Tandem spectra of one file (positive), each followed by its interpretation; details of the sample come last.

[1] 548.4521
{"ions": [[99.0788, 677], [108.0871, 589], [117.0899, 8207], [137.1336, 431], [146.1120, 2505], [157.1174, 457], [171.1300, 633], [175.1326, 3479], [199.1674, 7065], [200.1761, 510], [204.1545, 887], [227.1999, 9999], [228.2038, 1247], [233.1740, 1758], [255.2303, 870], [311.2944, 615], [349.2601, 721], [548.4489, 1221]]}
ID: Ion formula probably C30H62NO7+. This scan alone may not settle the call. Elutes at 8.7 min.
Peak formulas, by exact mass: 548.4489 C30H62NO7+ precursor | 311.2944 C20H39O2+ | 255.2303 C16H31O2+ | 233.1740 C12H25O4+ | 227.1999 C14H27O2+ | 199.1674 C12H23O2+ | 175.1326 C9H19O3+ | 117.0899 C6H13O2+

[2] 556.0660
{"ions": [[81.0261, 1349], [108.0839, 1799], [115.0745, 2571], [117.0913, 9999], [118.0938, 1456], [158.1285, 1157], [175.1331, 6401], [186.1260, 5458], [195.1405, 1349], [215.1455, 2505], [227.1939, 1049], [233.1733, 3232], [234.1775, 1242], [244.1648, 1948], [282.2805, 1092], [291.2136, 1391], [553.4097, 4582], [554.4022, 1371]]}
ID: Small ions: 117.0913 C6H13O2+. Elutes at 8.8 min.

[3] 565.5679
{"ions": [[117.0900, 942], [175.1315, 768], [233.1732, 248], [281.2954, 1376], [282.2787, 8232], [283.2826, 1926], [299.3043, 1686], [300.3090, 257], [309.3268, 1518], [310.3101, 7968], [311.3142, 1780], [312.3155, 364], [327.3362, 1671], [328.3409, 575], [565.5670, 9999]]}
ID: Likely N-[2-(hexadecanoylamino)ethyl]octadecanamide, CCCCCCCCCCCCCCCCCC(=O)NCCNC(=O)CCCCCCCCCCCCCCC or a close isomer (C36H72N2O2, [M+H]+). Elutes at 9.0 min.
Peak formulas, by exact mass: 565.5670 C36H73N2O2+ precursor | 327.3362 C20H43N2O+ | 310.3101 C20H40NO+ | 309.3268 C20H41N2+ | 299.3043 C18H39N2O+ | 282.2787 C18H36NO+ | 281.2954 C18H37N2+ | 117.0900 C6H13O2+
Candidates for C36H72N2O2 [M+H]+, with the chance of each: 0.73 N-[2-(hexadecanoylamino)ethyl]octadecanamide, CCCCCCCCCCCCCCCCCC(=O)NCCNC(=O)CCCCCCCCCCCCCCC | 0.27 not listed

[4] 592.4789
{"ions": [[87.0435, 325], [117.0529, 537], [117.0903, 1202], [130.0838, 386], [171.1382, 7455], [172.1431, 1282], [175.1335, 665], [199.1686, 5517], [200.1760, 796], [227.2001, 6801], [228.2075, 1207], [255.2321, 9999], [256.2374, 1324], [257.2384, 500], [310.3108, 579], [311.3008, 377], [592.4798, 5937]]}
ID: Ion formula probably C32H66NO8+. This ion alone may not settle the call. Elutes at 8.7 min.
Peak formulas, by exact mass: 592.4798 C32H66NO8+ precursor | 310.3108 C20H40NO+ | 255.2321 C16H31O2+ | 227.2001 C14H27O2+ | 199.1686 C12H23O2+ | 171.1382 C10H19O2+ | 117.0903 C6H13O2+

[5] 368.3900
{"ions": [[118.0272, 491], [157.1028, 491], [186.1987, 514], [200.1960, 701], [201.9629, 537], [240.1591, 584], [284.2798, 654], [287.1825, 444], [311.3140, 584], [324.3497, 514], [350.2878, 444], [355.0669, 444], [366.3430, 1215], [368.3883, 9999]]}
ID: Composition C24H50NO+; not identified further. This scan alone may not settle the call. Elutes at 8.8 min.

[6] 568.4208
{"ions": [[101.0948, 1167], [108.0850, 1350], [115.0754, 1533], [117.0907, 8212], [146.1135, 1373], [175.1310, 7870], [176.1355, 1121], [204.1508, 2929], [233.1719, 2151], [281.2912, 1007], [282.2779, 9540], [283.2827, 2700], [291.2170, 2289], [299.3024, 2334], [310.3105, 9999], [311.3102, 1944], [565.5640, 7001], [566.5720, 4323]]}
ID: Ion formula probably C32H58NO7+. This scan alone may not settle the call. Elutes at 8.9 min.
Peak formulas, by exact mass: 310.3105 C20H40NO+ | 291.2170 C15H31O5+ | 282.2779 C18H36NO+ | 204.1508 C14H20O+• | 117.0907 C6H13O2+ | 115.0754 C6H11O2+ | 101.0948 C6H13O+

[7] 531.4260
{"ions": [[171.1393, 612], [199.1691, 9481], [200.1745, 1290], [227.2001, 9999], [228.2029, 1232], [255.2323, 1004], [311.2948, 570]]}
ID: Ion formula probably C30H59O7+. Elutes at 8.7 min.
Peak formulas, by exact mass: 311.2948 C20H39O2+ | 255.2323 C16H31O2+ | 227.2001 C14H27O2+ | 199.1691 C12H23O2+
Candidates for C30H58O7 [M+H]+, with the chance of each: 0.48 CCCCCCCCCCCC(=O)OCCOCCOCCOCCOC(=O)CCCCCCCCC | 0.52 not listed

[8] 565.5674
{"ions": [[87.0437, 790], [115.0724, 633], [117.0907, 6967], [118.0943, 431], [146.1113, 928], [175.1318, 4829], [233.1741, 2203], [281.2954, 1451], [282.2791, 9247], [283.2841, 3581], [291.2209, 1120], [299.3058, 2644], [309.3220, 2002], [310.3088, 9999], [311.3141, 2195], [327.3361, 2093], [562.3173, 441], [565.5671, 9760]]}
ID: Likely N-[2-(hexadecanoylamino)ethyl]octadecanamide, CCCCCCCCCCCCCCCCCC(=O)NCCNC(=O)CCCCCCCCCCCCCCC or a close isomer (C36H72N2O2, [M+H]+). Class: Fatty Acyls. Elutes at 8.9 min.
Peak formulas, by exact mass: 565.5671 C36H73N2O2+ precursor | 327.3361 C20H43N2O+ | 310.3088 C20H40NO+ | 299.3058 C18H39N2O+ | 282.2791 C18H36NO+ | 281.2954 C18H37N2+ | 117.0907 C6H13O2+ | 87.0437 C4H7O2+
Candidates for C36H72N2O2 [M+H]+, with the chance of each: 0.77 N-[2-(hexadecanoylamino)ethyl]octadecanamide, CCCCCCCCCCCCCCCCCC(=O)NCCNC(=O)CCCCCCCCCCCCCCC | 0.23 not listed

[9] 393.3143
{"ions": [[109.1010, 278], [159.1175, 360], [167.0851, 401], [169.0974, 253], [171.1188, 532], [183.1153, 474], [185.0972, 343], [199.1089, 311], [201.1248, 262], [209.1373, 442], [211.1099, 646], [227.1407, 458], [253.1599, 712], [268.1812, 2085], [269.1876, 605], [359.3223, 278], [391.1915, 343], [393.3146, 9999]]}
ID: Ion formula probably C28H41O+. This scan alone may not settle the call. Elutes at 9.0 min.

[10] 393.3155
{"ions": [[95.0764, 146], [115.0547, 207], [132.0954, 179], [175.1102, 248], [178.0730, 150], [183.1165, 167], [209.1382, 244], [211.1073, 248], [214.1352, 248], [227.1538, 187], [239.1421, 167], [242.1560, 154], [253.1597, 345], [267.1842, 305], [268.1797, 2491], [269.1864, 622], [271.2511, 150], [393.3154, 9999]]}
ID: Ion formula probably C28H41O+. Elutes at 9.0 min.
Peak formulas, by exact mass: 393.3154 C28H41O+ precursor | 268.1797 C19H24O+• | 239.1421 C17H19O+ | 183.1165 C14H15+ | 175.1102 C12H15O+ | 115.0547 C9H7+
Candidates, with the chance of each: 0.24 Ergosta-4,6,8(14),22-tetraen-3-one, CC(C)C(C)C=CC(C)C1CCC2=C3C=CC4=CC(=O)CCC4(C)C3CCC21C as [M+H]+ | 0.03 Isocyathisterol, CC(C)C(C)C=CC(C)C1CCC2C3(O)C=CC4=CC(=O)CCC4(C)C3CCC12C as [M+H-H2O]+ | 0.73 not listed

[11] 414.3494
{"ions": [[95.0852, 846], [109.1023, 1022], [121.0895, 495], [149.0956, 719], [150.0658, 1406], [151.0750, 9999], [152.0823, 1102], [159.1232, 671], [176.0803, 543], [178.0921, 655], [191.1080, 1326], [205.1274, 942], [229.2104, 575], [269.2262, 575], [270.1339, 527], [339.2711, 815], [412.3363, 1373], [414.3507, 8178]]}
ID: Small ions: 159.1232 C6H15N4O+, 95.0852 C7H11+. Elutes at 9.0 min.

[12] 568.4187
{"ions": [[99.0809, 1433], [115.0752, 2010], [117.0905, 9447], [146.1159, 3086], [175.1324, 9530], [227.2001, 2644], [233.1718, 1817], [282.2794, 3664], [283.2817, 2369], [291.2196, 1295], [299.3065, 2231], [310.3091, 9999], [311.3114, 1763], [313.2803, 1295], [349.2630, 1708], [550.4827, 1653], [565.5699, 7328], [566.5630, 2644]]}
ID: Ion formula probably C32H58NO7+. This scan alone may not settle the call. Elutes at 8.9 min.
Peak formulas, by exact mass: 310.3091 C20H40NO+ | 291.2196 C18H29NO2+• | 282.2794 C18H36NO+ | 227.2001 C14H27O2+ | 175.1324 C9H19O3+ | 117.0905 C6H13O2+ | 115.0752 C6H11O2+ | 99.0809 C6H11O+

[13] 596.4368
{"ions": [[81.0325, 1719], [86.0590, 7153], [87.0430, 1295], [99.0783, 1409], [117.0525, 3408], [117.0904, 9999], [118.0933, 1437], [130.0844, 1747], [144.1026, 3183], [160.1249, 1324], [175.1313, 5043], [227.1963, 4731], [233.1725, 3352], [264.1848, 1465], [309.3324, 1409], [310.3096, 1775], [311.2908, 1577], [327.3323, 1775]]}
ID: Small ions: 87.0430 C4H7O2+, 86.0590 C4H8NO+. Elutes at 8.7 min.

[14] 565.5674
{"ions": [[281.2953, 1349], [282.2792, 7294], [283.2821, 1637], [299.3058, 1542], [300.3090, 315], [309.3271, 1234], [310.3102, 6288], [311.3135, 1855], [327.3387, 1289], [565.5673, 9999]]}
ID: Likely N-[2-(hexadecanoylamino)ethyl]octadecanamide, CCCCCCCCCCCCCCCCCC(=O)NCCNC(=O)CCCCCCCCCCCCCCC or a close isomer (C36H72N2O2, [M+H]+). Elutes at 9.1 min.
Peak formulas, by exact mass: 565.5673 C36H73N2O2+ precursor | 310.3102 C20H40NO+ | 309.3271 C20H41N2+ | 299.3058 C18H39N2O+ | 282.2792 C18H36NO+ | 281.2953 C18H37N2+
Candidates for C36H72N2O2 [M+H]+, with the chance of each: 0.73 N-[2-(hexadecanoylamino)ethyl]octadecanamide, CCCCCCCCCCCCCCCCCC(=O)NCCNC(=O)CCCCCCCCCCCCCCC | 0.27 not listed

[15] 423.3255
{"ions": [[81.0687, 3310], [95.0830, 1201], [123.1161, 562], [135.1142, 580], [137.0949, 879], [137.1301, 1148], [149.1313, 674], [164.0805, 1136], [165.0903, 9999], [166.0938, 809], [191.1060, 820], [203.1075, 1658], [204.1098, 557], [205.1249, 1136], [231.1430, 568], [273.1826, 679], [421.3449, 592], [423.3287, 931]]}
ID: Ion formula probably C29H43O2+. Elutes at 8.7 min.
Peak formulas, by exact mass: 423.3287 C29H43O2+ precursor | 273.1826 C18H25O2+ | 191.1060 C12H15O2+ | 165.0903 C10H13O2+ | 149.1313 C11H17+ | 137.0949 C9H13O+ | 123.1161 C9H15+ | 81.0687 C6H9+
Candidates, with the chance of each: 0.07 Vatiquinone, CC(C)=CCCC(C)=CCCC(C)=CCCC(C)(O)CCC1=C(C)C(=O)C(C)=C(C)C1=O as [M+H-H2O]+ | 0.06 CC(C=CC1C(C)CCCC1(C)C)=CC=CC1(C)CCc2c(C)c(O)c(C)c(C)c2O1 as [M+H]+ | 0.04 CC(C)=CCCC(C)=CCCC(C)=CC=CC1(C)CCc2c(C)c(O)c(C)c(C)c2O1 as [M+H]+ (in silico) | 0.83 not listed

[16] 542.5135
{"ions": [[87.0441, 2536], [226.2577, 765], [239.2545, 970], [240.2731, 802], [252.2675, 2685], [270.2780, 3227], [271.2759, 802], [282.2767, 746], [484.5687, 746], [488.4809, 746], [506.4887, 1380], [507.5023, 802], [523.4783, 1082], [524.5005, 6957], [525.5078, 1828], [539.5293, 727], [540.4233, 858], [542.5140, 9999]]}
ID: Probably Cer 33:0;O3, C33H67NO4, as [M+H]+. Elutes at 9.1 min.
Peak formulas, by exact mass: 542.5140 C33H68NO4+ precursor | 524.5005 C33H66NO3+ (loss of H2O) | 506.4887 C33H64NO2+ (loss of 2 H2O) | 488.4809 C33H62NO+ (loss of 3 H2O) | 282.2767 C18H36NO+ | 270.2780 C17H36NO+ | 252.2675 C17H34N+ | 87.0441 C4H7O2+

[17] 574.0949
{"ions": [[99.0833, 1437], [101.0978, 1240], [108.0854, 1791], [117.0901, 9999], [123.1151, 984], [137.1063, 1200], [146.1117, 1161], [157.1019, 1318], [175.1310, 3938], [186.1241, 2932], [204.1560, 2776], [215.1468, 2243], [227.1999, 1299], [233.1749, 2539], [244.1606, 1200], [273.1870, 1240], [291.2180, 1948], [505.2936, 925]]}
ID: Small ions: 137.1063 C8H13N2+. Elutes at 9.0 min.

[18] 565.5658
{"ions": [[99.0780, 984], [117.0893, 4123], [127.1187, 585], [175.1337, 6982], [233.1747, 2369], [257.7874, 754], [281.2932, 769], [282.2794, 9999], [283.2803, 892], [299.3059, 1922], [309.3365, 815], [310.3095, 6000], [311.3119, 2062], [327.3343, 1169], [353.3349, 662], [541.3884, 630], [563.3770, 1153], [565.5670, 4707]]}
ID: Likely N-[2-(hexadecanoylamino)ethyl]octadecanamide, CCCCCCCCCCCCCCCCCC(=O)NCCNC(=O)CCCCCCCCCCCCCCC or a close isomer (C36H72N2O2, [M+H]+). Elutes at 8.9 min.
Peak formulas, by exact mass: 565.5670 C36H73N2O2+ precursor | 327.3343 C20H43N2O+ | 310.3095 C20H40NO+ | 299.3059 C18H39N2O+ | 282.2794 C18H36NO+ | 281.2932 C18H37N2+
Candidates for C36H72N2O2 [M+H]+, with the chance of each: 0.75 N-[2-(hexadecanoylamino)ethyl]octadecanamide, CCCCCCCCCCCCCCCCCC(=O)NCCNC(=O)CCCCCCCCCCCCCCC | 0.25 not listed

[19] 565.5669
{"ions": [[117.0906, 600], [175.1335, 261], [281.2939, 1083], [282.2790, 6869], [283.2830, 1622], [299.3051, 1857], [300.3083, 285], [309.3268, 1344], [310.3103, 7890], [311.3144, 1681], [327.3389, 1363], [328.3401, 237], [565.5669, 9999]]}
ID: Likely N-[2-(hexadecanoylamino)ethyl]octadecanamide, CCCCCCCCCCCCCCCCCC(=O)NCCNC(=O)CCCCCCCCCCCCCCC or a close isomer (C36H72N2O2, [M+H]+). Elutes at 9.0 min.
Peak formulas, by exact mass: 565.5669 C36H73N2O2+ precursor | 310.3103 C20H40NO+ | 309.3268 C20H41N2+ | 299.3051 C18H39N2O+ | 282.2790 C18H36NO+ | 281.2939 C18H37N2+ | 117.0906 C6H13O2+
Candidates for C36H72N2O2 [M+H]+, with the chance of each: 0.73 N-[2-(hexadecanoylamino)ethyl]octadecanamide, CCCCCCCCCCCCCCCCCC(=O)NCCNC(=O)CCCCCCCCCCCCCCC | 0.27 not listed

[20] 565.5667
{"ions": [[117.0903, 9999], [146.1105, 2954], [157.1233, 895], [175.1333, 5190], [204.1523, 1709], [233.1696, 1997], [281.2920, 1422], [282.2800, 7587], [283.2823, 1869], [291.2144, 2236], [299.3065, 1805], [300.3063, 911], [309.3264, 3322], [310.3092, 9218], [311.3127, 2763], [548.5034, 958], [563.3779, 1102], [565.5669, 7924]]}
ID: Ion formula probably C36H73N2O2+. This scan alone may not settle the call. Elutes at 8.9 min.

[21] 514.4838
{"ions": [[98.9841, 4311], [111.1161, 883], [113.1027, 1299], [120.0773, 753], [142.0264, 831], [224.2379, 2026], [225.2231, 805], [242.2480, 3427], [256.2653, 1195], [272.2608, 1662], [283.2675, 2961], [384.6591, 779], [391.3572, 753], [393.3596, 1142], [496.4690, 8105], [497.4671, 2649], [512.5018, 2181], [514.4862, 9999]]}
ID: Small ions: 111.1161 C8H15+. Elutes at 8.8 min.

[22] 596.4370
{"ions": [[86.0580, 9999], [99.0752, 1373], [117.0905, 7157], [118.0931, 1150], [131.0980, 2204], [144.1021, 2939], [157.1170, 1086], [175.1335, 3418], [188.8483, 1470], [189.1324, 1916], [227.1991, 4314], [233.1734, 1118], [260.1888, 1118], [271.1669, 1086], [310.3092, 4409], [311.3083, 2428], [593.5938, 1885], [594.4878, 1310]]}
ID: Small ions: 144.1021 C7H14NO2+. Elutes at 8.8 min.

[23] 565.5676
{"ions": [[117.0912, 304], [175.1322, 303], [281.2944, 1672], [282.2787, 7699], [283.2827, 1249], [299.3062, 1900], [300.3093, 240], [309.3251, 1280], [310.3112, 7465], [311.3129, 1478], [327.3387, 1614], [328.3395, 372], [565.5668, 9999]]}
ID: Likely N-[2-(hexadecanoylamino)ethyl]octadecanamide, CCCCCCCCCCCCCCCCCC(=O)NCCNC(=O)CCCCCCCCCCCCCCC or a close isomer (C36H72N2O2, [M+H]+). Elutes at 9.0 min.
Peak formulas, by exact mass: 565.5668 C36H73N2O2+ precursor | 310.3112 C20H40NO+ | 309.3251 C20H41N2+ | 299.3062 C18H39N2O+ | 282.2787 C18H36NO+ | 281.2944 C18H37N2+
Candidates for C36H72N2O2 [M+H]+, with the chance of each: 0.73 N-[2-(hexadecanoylamino)ethyl]octadecanamide, CCCCCCCCCCCCCCCCCC(=O)NCCNC(=O)CCCCCCCCCCCCCCC | 0.27 not listed

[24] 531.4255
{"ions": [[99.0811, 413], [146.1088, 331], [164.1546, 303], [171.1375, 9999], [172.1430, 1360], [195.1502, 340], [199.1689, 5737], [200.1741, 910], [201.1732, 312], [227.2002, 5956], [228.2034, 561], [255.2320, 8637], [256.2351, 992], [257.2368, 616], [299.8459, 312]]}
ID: Ion formula probably C30H59O7+. Elutes at 8.8 min.
Peak formulas, by exact mass: 255.2320 C16H31O2+ | 227.2002 C14H27O2+ | 199.1689 C12H23O2+ | 171.1375 C10H19O2+ | 99.0811 C6H11O+
Candidates for C30H58O7 [M+H]+, with the chance of each: 0.48 CCCCCCCCCCCC(=O)OCCOCCOCCOCCOC(=O)CCCCCCCCC | 0.52 not listed

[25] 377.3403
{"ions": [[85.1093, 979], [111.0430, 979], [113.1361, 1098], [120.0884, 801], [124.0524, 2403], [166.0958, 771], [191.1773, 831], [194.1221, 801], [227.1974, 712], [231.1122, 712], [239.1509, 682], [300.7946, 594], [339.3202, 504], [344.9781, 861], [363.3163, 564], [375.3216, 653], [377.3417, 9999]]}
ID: Ion formula probably C25H45O2+. This scan alone may not settle the call. Elutes at 8.7 min.

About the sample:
Species: Homo sapiens
Instrument: maXis
Study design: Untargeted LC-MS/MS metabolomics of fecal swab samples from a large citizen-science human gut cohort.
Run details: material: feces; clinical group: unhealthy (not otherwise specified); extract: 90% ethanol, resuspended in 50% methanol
Project: AmericanGut3K dataset
